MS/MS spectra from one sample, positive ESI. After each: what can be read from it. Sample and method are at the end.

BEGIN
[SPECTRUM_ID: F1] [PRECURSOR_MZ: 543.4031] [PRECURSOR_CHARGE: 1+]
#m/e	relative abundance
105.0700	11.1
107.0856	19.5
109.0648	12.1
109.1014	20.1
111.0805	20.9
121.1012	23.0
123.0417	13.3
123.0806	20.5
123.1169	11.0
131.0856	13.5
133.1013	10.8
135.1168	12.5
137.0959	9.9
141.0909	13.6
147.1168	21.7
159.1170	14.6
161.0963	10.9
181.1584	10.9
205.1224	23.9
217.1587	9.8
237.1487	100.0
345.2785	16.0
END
Ion formula probably C34H55O5+. This ion alone may not settle the call. RT = 461 s.
Fragment ions: 105.0700 C8H9+ | 107.0856 C8H11+ | 109.0648 C7H9O+ | 109.1014 C8H13+ | 111.0805 C7H11O+ | 121.1012 C9H13+ | 123.0806 C8H11O+ | 123.1169 C9H15+ | 131.0856 C10H11+ | 133.1013 C10H13+ | 135.1168 C10H15+ | 137.0959 C9H13O+ | 141.0909 C8H13O2+ | 147.1168 C11H15+ | 159.1170 C12H15+ | 161.0963 C11H13O+ | 181.1584 C12H21O+ | 205.1224 C13H17O2+ | 217.1587 C15H21O+ | 237.1487 C14H21O3+ | 345.2785 C23H37O2+ (C11H18O3 lost)

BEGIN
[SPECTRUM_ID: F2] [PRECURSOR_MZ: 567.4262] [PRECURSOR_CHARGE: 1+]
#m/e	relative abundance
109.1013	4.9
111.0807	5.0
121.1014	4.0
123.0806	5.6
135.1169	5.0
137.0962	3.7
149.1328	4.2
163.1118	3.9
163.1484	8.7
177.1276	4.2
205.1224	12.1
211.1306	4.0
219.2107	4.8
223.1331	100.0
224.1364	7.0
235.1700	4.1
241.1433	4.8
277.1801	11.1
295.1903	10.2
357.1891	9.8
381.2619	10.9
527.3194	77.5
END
Ion formula probably C33H59O7+. RT = 462 s.
Fragment ions: 109.1013 C8H13+ | 111.0807 C7H11O+ | 123.0806 C8H11O+ | 135.1169 C10H15+ | 149.1328 C11H17+ | 163.1484 C12H19+ | 177.1276 C12H17O+ | 205.1224 C13H17O2+ | 219.2107 C16H27+ | 223.1331 C13H19O3+ | 235.1700 C15H23O2+ | 241.1433 C13H21O4+ | 277.1801 C17H25O3+ | 295.1903 C17H27O4+

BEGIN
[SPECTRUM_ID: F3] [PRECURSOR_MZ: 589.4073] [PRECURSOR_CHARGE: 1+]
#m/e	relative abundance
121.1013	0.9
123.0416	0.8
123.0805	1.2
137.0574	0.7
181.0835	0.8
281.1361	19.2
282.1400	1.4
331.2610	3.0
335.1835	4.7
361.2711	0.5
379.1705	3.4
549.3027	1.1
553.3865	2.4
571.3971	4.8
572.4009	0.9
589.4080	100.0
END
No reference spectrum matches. Ranked ion formulas (unconfirmed): C33H58NaO7+ 0.81. The first would be C33H58O7 as [M+Na]+. Under C33H58NaO7+: fragments: 571.3971 C33H56NaO6+, 335.1835 C17H28NaO5+, 331.2610 C20H36NaO2+, 281.1361 C13H22NaO5+, 181.0835 C8H14NaO3+, 123.0805 C8H11O+, 123.0416 C5H8NaO2+, 121.1013 C9H13+. Mass differences fit H2O to 571.3971, 2 H2O to 553.3865. RT = 462 s

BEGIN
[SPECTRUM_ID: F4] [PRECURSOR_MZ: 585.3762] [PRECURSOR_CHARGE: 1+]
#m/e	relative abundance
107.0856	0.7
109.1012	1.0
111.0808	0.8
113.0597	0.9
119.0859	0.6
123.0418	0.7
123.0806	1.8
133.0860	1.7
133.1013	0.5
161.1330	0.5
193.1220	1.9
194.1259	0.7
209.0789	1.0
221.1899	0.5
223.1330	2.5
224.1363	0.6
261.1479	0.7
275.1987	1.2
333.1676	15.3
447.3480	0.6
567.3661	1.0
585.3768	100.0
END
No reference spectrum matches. Ranked ion formulas (unconfirmed): C33H54NaO7+ 0.44. Low-mass fragments fit 133.0860 C6H13O3+, 123.0806 C8H11O+, 113.0597 C6H9O2+, 111.0808 C7H11O+, 109.1012 C8H13+. RT = 465 s

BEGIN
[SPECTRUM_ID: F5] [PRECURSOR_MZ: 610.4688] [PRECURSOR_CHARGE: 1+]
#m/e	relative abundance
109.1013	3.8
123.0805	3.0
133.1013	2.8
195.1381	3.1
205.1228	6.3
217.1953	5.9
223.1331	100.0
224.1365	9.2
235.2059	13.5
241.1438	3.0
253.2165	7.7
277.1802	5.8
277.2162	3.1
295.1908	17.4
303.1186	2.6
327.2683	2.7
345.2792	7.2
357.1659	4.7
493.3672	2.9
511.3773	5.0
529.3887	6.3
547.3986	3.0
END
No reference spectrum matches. Ranked ion formulas (unconfirmed): C35H64NO7+ 0.80. Under C35H64NO7+: main product ions: 529.3887 C33H53O5+, 511.3773 C33H51O4+, 345.2792 C23H37O2+, 295.1908 C17H27O4+, 277.1802 C17H25O3+, 253.2165 C16H29O2+, 235.2059 C16H27O+, 223.1331 C13H19O3+, 217.1953 C16H25+, 205.1228 C13H17O2+. RT = 468 s

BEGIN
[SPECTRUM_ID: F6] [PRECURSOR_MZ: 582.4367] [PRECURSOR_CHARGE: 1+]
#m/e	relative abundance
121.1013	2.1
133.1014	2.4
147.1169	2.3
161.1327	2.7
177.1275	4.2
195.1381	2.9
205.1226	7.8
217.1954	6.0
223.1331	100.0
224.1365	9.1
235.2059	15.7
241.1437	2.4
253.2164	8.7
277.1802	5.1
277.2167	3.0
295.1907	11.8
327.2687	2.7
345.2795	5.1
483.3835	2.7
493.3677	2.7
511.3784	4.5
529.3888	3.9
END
Ion formula probably C33H60NO7+. RT = 468 s.
Fragment ions: 177.1275 C12H17O+ | 205.1226 C13H17O2+ | 217.1954 C16H25+ | 223.1331 C13H19O3+ | 235.2059 C16H27O+ | 253.2164 C16H29O2+ | 277.1802 C17H25O3+ | 295.1907 C17H27O4+ | 345.2795 C23H37O2+ | 511.3784 C33H51O4+ (H9NO3 lost)

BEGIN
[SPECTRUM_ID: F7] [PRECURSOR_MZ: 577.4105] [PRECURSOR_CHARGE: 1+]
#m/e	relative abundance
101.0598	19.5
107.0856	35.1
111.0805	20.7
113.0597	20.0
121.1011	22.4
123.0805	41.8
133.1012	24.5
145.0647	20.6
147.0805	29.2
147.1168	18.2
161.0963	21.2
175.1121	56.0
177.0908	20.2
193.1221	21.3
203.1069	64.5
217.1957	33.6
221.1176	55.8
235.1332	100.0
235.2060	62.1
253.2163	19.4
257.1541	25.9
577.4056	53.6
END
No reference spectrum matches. Ranked ion formulas (unconfirmed): C34H57O7+ 0.89. The first would be C34H56O7 as [M+H]+. Under C34H57O7+: assigned ions: 257.1541 C17H21O2+, 253.2163 C16H29O2+, 235.2060 C16H27O+, 235.1332 C14H19O3+, 221.1176 C13H17O3+, 217.1957 C16H25+, 203.1069 C13H15O2+, 193.1221 C12H17O2+, 177.0908 C11H13O2+, 175.1121 C12H15O+, 161.0963 C11H13O+, 147.1168 C11H15+, 147.0805 C10H11O+, 145.0647 C10H9O+, 133.1012 C10H13+, 123.0805 C8H11O+, 121.1011 C9H13+, 113.0597 C6H9O2+, 111.0805 C7H11O+, 107.0856 C8H11+, 101.0598 C5H9O2+. RT = 475 s

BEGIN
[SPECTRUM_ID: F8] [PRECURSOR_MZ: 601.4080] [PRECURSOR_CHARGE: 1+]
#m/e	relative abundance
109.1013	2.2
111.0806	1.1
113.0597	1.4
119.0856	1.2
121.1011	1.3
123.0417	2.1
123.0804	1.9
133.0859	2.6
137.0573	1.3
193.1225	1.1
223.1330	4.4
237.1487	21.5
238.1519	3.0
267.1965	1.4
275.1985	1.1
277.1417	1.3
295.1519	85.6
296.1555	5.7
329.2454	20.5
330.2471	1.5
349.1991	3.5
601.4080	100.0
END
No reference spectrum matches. Ranked ion formulas (unconfirmed): C34H58NaO7+ 0.43. RT = 480 s

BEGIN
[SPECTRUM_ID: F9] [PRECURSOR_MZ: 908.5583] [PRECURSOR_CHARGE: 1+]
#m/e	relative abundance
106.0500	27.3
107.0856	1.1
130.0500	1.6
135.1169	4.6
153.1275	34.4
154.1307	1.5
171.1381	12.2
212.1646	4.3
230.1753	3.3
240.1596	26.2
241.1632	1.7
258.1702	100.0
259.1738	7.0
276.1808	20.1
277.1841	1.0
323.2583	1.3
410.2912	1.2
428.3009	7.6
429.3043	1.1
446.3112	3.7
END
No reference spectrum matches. No formula scored well. Low-mass fragments fit 171.1381 C10H19O2+, 153.1275 C10H17O+, 106.0500 C3H8NO3+. RT = 481 s

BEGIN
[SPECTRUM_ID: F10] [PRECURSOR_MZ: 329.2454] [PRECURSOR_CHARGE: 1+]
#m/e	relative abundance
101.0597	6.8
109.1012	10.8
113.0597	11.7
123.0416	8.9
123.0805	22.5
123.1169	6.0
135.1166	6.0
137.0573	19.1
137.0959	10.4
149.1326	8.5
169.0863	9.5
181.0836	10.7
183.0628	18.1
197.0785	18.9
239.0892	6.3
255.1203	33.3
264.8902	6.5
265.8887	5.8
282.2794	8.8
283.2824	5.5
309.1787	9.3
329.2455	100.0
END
Ion formula probably C20H34NaO2+. This ion alone may not settle the call. RT = 486 s

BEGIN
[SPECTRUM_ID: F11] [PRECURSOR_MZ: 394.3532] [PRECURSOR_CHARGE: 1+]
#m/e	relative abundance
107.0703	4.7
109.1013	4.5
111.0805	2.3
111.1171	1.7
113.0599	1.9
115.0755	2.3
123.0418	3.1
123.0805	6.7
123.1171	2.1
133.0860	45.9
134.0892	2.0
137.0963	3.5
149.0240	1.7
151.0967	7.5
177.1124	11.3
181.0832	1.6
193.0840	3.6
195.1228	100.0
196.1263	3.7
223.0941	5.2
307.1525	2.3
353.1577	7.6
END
[M+NH4]+ of C21H44O5; a weak lead is 2-[2-[2-(2-tridecan-7-yloxyethoxy)ethoxy]ethoxy]ethanol, CCCCCCC(CCCCCC)OCCOCCOCCOCCO or something close to it. RT = 486 s.
Ranked candidates for C21H44O5 [M+NH4]+: 2-[2-[2-(2-tridecoxyethoxy)ethoxy]ethoxy]ethanol, CCCCCCCCCCCCCOCCOCCOCCOCCO: 0.30 | 2-[2-[2-(2-tridecan-7-yloxyethoxy)ethoxy]ethoxy]ethanol, CCCCCCC(CCCCCC)OCCOCCOCCOCCO: 0.03 | CCCCCCCCCCCC(C)OCCOCCOCCOCCO (in silico): 0.03 | none of these: 0.64
Fragment ions: 107.0703 C4H11O3+ | 109.1013 C8H13+ | 123.0805 C8H11O+ | 151.0967 C6H15O4+ | 195.1228 C8H19O5+ (C13H29N lost)

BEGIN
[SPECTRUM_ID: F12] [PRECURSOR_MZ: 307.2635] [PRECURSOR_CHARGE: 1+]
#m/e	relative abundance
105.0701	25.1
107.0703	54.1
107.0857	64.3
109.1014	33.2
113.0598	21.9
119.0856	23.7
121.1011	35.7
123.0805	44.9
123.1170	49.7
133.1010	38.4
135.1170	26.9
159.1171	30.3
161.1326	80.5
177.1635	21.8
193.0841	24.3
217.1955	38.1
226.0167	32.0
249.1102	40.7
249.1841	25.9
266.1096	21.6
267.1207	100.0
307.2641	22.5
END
Ion formula probably C20H35O2+. RT = 487 s.
Fragment ions: 105.0701 C8H9+ | 107.0857 C8H11+ | 109.1014 C8H13+ (C12H22O2 lost) | 113.0598 C6H9O2+ (C14H26 lost) | 119.0856 C9H11+ (C11H24O2 lost) | 121.1011 C9H13+ (C11H22O2 lost) | 123.0805 C8H11O+ (C12H24O lost) | 123.1170 C9H15+ (C11H20O2 lost) | 133.1010 C10H13+ (C10H22O2 lost) | 135.1170 C10H15+ (C10H20O2 lost) | 159.1171 C12H15+ (C8H20O2 lost) | 161.1326 C12H17+ (C8H18O2 lost) | 177.1635 C13H21+ (C7H14O2 lost) | 217.1955 C16H25+ (C4H10O2 lost) | 307.2641 C20H35O2+ precursor

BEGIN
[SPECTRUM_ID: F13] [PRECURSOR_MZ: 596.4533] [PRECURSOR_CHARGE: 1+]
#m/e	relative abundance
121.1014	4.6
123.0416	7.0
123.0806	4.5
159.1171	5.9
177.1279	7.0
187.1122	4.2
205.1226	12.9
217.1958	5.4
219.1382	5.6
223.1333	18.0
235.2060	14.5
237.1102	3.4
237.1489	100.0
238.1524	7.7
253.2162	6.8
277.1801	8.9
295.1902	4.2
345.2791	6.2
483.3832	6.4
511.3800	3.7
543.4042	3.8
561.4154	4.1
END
C34H62NO7+; most likely C34H58O7 as [M+NH4]+. No structure assigned. This ion alone may not settle the call. RT = 494 s.
Fragment ions: 121.1014 C9H13+ | 123.0806 C8H11O+ | 159.1171 C12H15+ | 177.1279 C12H17O+ | 187.1122 C13H15O+ | 205.1226 C13H17O2+ | 217.1958 C16H25+ | 219.1382 C14H19O2+ | 223.1333 C13H19O3+ | 235.2060 C16H27O+ | 237.1489 C14H21O3+ | 253.2162 C16H29O2+ | 277.1801 C17H25O3+ | 295.1902 C17H27O4+ | 345.2791 C23H37O2+ | 483.3832 C32H51O3+ (C2H11NO4 lost) | 561.4154 C34H57O6+ (H2O + NH3 lost)

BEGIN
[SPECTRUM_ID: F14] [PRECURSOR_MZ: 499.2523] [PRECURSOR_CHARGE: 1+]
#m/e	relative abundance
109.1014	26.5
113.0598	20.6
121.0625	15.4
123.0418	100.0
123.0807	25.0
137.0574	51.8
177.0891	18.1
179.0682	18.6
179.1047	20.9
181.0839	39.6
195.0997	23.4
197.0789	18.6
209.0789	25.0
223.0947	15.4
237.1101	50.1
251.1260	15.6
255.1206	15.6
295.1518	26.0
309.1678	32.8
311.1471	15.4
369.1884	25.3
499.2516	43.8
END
C23H40NaO10+; most likely C23H40O10 as [M+Na]+. No structure assigned. RT = 508 s.
Fragment ions: 109.1014 C8H13+ | 113.0598 C6H9O2+ | 121.0625 C6H10NaO+ | 123.0418 C5H8NaO2+ | 123.0807 C8H11O+ | 137.0574 C6H10NaO2+ | 177.0891 C9H14NaO2+ | 179.0682 C8H12NaO3+ | 179.1047 C9H16NaO2+ | 181.0839 C8H14NaO3+ | 195.0997 C9H16NaO3+ | 197.0789 C8H14NaO4+ | 209.0789 C9H14NaO4+ | 223.0947 C10H16NaO4+ | 237.1101 C11H18NaO4+ | 251.1260 C12H20NaO4+ | 255.1206 C11H20NaO5+ | 295.1518 C14H24NaO5+ | 309.1678 C15H26NaO5+ (C8H14O5 lost) | 311.1471 C14H24NaO6+ (C9H16O4 lost) | 369.1884 C17H30NaO7+ (C6H10O3 lost) | 499.2516 C23H40NaO10+ precursor

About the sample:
Sample origin: Variovorax sp. YR750
Acquired on: Q Exactive
Sample: extract: methanol-water (1:1); material: culture supernatant; method: C18 reverse phase, positive mode, Q Exactive; strain: Variovorax sp. YR750; medium: R2A
Project: Populus trees 153 microbial isolates
